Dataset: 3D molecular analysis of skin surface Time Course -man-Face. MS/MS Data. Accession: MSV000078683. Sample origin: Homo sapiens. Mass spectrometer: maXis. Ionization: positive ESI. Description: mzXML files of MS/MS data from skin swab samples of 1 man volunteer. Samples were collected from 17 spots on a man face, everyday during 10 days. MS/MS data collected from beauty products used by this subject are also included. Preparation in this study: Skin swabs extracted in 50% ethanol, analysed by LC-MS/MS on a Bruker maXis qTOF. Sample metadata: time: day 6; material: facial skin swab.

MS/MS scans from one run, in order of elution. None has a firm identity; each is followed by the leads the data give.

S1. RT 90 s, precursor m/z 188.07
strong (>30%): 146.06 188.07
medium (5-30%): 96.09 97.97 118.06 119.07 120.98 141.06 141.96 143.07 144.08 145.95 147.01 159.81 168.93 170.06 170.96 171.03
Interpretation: Ion formula probably C11H10NO2+.

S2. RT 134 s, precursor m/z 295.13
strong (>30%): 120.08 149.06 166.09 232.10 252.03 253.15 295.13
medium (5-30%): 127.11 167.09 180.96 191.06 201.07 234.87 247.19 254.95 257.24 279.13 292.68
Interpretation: Tentatively Glutamylphenylalanine, NC(CCC(=O)NC(Cc1ccccc1)C(=O)O)C(=O)O (C14H18N2O5, [M+H]+).

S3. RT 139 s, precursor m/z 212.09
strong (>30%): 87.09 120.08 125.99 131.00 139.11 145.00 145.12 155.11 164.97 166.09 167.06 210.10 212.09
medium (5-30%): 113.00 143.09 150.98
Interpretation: Ion formula probably C8H15NNaO4+. Another ion of the same compound would help confirm this.
